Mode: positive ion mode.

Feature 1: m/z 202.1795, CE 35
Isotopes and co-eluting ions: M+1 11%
56.4358 / 2;
59.8192 / 2;
61.8532 / 2;
62.0606 / 8 C2H8NO+;
78.2969 / 2;
86.4136 / 3;
97.8409 / 3;
102.0916 / 40 C5H12NO+;
102.2148 / 2;
131.4699 / 3;
159.3761 / 3;
202.1798 / 100 precursor
Result: [M+H]+ of C11H23NO2; probably 4-Hydroxy-1-(2-hydroxyethyl)-2,2,6,6-tetramethylpiperidine, CC1(C)CC(O)CC(C)(C)N1CCO or a near isomer. Retention time: 1653 s.
Chance of each structure for C11H23NO2 [M+H]+: 4-Hydroxy-1-(2-hydroxyethyl)-2,2,6,6-tetramethylpiperidine, CC1(C)CC(O)CC(C)(C)N1CCO, p=35% | not listed, p=65%

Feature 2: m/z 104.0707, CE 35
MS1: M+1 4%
57.0342 / 20 C3H5O+ (loss of CH5NO);
58.0659 / 15 C3H8N+ (loss of CH2O2);
75.0446 / 5 C3H7O2+ (loss of CH3N);
86.0604 / 100 C4H8NO+ (loss of H2O);
104.0707 / 77 precursor
Result: [M+H]+ of C4H9NO2; best candidate, uncertain: 3-aminoisobutanoic acid, CC(CN)C(=O)O. Retention time: 1656 s.
Chance of each structure for C4H9NO2 [M+H]+: 3-aminoisobutanoic acid, CC(CN)C(=O)O, p=62% | not listed, p=38%

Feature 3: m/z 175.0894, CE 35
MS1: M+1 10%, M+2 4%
83.0345 / 5;
88.0218 / 91 C3H6NS+ (loss of C4H9NO);
130.0319 / 100 C5H8NOS+ (loss of C2H7N);
135.8668 / 7;
138.8703 / 6
Result: C7H15N2OS+; most likely C7H14N2OS as [M+H]+. No structure assigned. Retention time: 1653 s.
Chance of each structure for C7H14N2OS [M+H]+: N,N-dimethylmorpholine-4-carbothioamide, CN(C)C(=S)N1CCOCC1, p=36% | 1,1,3-trimethyl-3-(2-oxopropyl)thiourea, CC(=O)CN(C)C(=S)N(C)C, p=4% | not listed, p=60%

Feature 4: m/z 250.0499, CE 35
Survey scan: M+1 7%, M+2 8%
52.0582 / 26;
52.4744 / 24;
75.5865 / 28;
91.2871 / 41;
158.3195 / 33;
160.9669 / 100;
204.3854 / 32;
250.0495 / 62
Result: The ion is C7H17KNO4S+. Another ion of the same compound would help confirm this. Some main peaks are unassigned, so the spectrum may be mixed. Retention time: 1618 s.

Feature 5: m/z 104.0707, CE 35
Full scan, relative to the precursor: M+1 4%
57.0342 / 22 C3H5O+ (loss of CH5NO);
58.0658 / 15 C3H8N+ (loss of CH2O2);
75.0448 / 8 C3H7O2+ (loss of CH3N);
86.0604 / 100 C4H8NO+ (loss of H2O);
104.0707 / 93 precursor
Result: [M+H]+ of C4H9NO2; best candidate, uncertain: 3-aminoisobutanoic acid, CC(CN)C(=O)O. Retention time: 1607 s.
Chance of each structure for C4H9NO2 [M+H]+: 3-aminoisobutanoic acid, CC(CN)C(=O)O, p=62% | not listed, p=38%

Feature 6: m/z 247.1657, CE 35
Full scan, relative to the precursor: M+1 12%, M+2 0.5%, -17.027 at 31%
124.0868 / 100 C6H10N3+;
148.0867 / 6 C8H10N3+ (loss of C4H9N3);
165.1132 / 5 C8H13N4+ (loss of C4H6N2)
Result: Ion formula probably C12H19N6+. Retention time: 1646 s.

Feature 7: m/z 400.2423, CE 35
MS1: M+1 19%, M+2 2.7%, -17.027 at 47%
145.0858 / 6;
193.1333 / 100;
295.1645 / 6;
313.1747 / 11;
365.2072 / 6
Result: Tentative formulas, best first: C19H34N3O6+ (score 0.58, explains 83%). The first would be C19H33N3O6 as [M+H]+. If C19H34N3O6+: fragment formulas: 365.2072 C19H29N2O5+, 313.1747 C15H25N2O5+, 295.1645 C15H23N2O4+, 193.1333 C11H17N2O+, 145.0858 C7H13O3+. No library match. Retention time: 1614 s.

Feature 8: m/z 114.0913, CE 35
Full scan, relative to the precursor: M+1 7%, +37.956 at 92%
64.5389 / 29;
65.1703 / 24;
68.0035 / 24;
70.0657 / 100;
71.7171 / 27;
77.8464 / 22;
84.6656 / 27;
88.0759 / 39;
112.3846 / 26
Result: C6H12NO+; most likely C6H11NO as [M+H]+. No structure assigned. Some main peaks are unassigned, so the spectrum may be mixed. Retention time: 1649 s.

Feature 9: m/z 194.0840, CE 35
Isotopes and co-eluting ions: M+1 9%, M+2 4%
71.0734 / 5;
72.0813 / 59 C4H10N+;
123.0109 / 31 C3H7O3S+ (loss of C4H9N);
135.0436 / 2;
135.1166 / 3;
141.0212 / 4;
147.0801 / 38;
148.1113 / 4;
194.0840 / 100 precursor
Result: Ion formula probably C7H16NO3S+. Retention time: 1652 s.

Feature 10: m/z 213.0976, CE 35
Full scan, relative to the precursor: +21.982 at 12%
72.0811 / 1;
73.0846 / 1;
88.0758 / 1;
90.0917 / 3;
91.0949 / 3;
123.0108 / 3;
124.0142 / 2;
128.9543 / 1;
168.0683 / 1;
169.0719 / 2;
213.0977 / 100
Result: The ion is C7H18NO4S+. Class: Organic sulfonic acids and derivatives. The selected precursor is its M+1 isotope peak. Retention time: 1663 s.

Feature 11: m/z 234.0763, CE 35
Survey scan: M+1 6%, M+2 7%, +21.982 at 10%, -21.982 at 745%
112.0733 / 17 C4H11NNaO+;
144.9927 / 100 C3H6NaO3S+ (loss of C4H11NO);
163.0038 / 4 C3H8NaO4S+ (loss of C4H9N);
173.0814 / 5;
217.1075 / 5;
234.0760 / 30 precursor
Result: [M+Na]+ of C7H17NO4S; best candidate, uncertain: C[N+](C)(CCO)CCCS(=O)(=O)[O-]. Class: Organic sulfonic acids and derivatives. Retention time: 1646 s.
Chance of each structure for C7H17NO4S [M+Na]+: C[N+](C)(CCO)CCCS(=O)(=O)[O-], p=59% | not listed, p=41%

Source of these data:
Sample origin: Mus musculus
Mass spectrometer: Thermo Q Exactive Orbitrap
Preparation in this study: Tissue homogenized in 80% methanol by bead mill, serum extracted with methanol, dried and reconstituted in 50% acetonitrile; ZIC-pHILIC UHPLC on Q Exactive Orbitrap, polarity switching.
Run details: treatment: 13C-glucose infusion of dam for 3 hours; material: fetal brain; time: embryonic day 10; genotype: wild type dam; health: normal pregnancy (euglycemic)
Study: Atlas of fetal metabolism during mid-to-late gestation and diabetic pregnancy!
